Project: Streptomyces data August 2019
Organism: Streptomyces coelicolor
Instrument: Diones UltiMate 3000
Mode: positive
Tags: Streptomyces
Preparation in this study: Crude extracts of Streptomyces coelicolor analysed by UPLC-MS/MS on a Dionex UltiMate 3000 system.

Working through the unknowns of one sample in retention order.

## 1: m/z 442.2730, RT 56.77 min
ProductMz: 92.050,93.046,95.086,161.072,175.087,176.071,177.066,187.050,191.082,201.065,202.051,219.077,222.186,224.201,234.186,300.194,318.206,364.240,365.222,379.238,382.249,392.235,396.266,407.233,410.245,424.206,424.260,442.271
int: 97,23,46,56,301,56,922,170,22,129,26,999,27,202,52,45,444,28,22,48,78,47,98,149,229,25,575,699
assignment: C6H6N+,-,C7H11+,C9H9N2O+,C10H11N2O+,C10H10NO2+,C9H9N2O2+,C10H7N2O2+,-,-,-,-,-,C14H26NO+,C15H24NO+,C14H26N3O4+,-,-,-,-,-,C24H30N3O2+,C24H34N3O2+,-,C24H32N3O3+,-,C25H34N3O3+,precursor
Best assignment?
The ion is C25H36N3O4+. A better scan would help confirm this. (p = 0.93)

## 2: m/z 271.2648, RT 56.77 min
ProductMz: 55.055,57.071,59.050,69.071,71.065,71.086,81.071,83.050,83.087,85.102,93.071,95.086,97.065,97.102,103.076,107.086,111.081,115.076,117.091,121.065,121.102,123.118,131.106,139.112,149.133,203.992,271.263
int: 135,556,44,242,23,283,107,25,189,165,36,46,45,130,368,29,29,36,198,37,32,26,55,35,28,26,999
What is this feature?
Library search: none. Formula: undetermined. Fragments with one fitting formula: 117.091 C6H13O2+, 115.076 C6H11O2+, 103.076 C5H11O2+, 97.102 C7H13+, 85.102 C6H13+, 83.087 C6H11+, 71.086 C5H11+, 69.071 C5H9+.

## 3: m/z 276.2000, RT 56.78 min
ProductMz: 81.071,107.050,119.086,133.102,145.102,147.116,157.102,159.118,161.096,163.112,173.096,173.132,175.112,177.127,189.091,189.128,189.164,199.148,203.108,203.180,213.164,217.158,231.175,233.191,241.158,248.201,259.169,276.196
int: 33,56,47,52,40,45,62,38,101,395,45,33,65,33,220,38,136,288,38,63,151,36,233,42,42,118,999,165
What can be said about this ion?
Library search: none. Formula: undetermined.

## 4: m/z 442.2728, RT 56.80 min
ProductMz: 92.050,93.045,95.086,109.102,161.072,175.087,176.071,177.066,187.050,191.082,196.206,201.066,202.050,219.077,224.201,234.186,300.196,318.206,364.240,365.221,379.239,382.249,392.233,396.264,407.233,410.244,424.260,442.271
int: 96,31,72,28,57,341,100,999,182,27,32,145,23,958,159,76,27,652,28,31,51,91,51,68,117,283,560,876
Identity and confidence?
Best ion formula, uncertain: C25H36N3O4+. A better scan would help confirm this.

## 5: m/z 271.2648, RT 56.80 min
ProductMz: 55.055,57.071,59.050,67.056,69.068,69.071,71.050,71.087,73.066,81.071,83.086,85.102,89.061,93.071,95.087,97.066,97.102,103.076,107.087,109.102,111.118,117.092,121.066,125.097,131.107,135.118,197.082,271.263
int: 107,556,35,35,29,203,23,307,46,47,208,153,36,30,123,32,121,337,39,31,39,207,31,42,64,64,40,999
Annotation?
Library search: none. Formula: undetermined. Fragments with one fitting formula: 131.107 C7H15O2+, 117.092 C6H13O2+, 111.118 C8H15+, 103.076 C5H11O2+, 97.102 C7H13+, 89.061 C4H9O2+, 85.102 C6H13+, 83.086 C6H11+, 71.087 C5H11+, 69.071 C5H9+.

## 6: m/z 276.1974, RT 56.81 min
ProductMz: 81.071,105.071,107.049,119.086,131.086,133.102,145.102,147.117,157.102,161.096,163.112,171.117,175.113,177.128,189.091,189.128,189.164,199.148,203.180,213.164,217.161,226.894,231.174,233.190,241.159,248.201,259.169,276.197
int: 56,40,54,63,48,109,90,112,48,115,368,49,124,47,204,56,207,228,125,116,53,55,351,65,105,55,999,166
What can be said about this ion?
Best ion formula, uncertain: C17H26NO2+. Possibly formed in the source.

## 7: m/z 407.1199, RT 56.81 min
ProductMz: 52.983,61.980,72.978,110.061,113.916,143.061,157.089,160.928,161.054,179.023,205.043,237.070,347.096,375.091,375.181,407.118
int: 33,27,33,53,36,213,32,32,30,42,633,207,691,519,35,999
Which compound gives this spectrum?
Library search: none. Formula: undetermined. Fragments with one fitting formula: 143.061 C9H7N2+, 110.061 C6H8NO+.

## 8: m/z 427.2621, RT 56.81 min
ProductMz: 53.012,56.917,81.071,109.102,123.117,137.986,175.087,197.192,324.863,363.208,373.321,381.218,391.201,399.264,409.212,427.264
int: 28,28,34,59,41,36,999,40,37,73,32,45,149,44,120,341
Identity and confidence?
Best ion formula, uncertain: C25H35N2O4+. A better scan would help confirm this.

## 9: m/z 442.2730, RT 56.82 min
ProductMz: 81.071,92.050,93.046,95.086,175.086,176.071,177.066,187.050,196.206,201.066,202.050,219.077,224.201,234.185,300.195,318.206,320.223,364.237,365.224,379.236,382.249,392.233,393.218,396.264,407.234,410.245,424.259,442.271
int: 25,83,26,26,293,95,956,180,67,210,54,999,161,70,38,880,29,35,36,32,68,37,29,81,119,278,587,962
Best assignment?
Best ion formula, uncertain: C25H36N3O4+. A better scan would help confirm this.

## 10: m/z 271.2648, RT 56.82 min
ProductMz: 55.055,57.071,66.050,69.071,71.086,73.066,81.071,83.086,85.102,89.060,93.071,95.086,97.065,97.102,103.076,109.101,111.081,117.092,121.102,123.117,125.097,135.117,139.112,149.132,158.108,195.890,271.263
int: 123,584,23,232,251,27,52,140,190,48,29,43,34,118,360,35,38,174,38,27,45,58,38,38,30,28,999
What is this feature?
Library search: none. Formula: undetermined. Fragments with one fitting formula: 117.092 C6H13O2+, 103.076 C5H11O2+, 97.102 C7H13+, 89.060 C4H9O2+, 85.102 C6H13+, 83.086 C6H11+, 71.086 C5H11+, 69.071 C5H9+.

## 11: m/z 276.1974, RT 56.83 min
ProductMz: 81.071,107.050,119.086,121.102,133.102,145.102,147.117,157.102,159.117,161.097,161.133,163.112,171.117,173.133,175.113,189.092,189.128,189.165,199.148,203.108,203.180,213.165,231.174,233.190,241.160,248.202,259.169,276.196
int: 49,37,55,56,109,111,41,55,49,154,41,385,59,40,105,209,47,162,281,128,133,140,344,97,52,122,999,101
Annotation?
Best ion formula, uncertain: C17H26NO2+.

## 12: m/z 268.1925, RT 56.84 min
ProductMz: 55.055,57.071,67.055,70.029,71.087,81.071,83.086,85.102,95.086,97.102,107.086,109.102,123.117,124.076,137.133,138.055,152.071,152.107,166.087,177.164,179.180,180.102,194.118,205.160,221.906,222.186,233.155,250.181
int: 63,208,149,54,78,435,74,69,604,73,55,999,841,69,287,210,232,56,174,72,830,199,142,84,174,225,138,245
assignment: C4H7+,C4H9+,C5H7+,C3H4NO+,C5H11+,C6H9+,C6H11+,C6H13+,C7H11+,C7H13+,C8H11+,C8H13+,C9H15+,C7H10NO+,C10H17+,C7H8NO2+,C8H10NO2+,C9H14NO+,C9H12NO2+,-,C13H23+,C10H14NO2+,C11H16NO2+,C14H21O+,-,C14H24NO+,C15H21O2+,C15H24NO2+
What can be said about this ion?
Best ion formula, uncertain: C15H26NO3+. (p = 0.80)

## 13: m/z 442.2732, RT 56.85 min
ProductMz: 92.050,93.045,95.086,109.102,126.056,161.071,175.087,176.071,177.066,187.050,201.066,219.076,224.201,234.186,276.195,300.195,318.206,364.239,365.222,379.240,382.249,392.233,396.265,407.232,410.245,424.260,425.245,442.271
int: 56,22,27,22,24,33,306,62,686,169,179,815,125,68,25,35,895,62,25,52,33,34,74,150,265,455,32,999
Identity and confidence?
Best ion formula, uncertain: C25H36N3O4+. A better scan would help confirm this.

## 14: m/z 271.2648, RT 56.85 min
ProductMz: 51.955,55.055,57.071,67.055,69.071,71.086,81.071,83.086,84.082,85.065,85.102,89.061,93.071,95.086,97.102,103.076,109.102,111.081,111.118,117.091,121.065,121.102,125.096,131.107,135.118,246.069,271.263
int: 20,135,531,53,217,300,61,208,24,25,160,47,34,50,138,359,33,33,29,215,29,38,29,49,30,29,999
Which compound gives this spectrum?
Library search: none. Formula: undetermined. Fragments with one fitting formula: 131.107 C7H15O2+, 117.091 C6H13O2+, 111.118 C8H15+, 103.076 C5H11O2+, 97.102 C7H13+, 89.061 C4H9O2+, 85.102 C6H13+, 83.086 C6H11+, 71.086 C5H11+, 69.071 C5H9+.

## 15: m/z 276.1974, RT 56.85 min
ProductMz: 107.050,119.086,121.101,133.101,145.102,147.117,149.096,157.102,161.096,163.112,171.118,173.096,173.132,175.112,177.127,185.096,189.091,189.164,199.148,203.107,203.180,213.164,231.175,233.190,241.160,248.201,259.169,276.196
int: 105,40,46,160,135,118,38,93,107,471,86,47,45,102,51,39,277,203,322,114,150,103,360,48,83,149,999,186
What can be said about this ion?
Best ion formula, uncertain: C17H26NO2+. Possibly formed in the source.
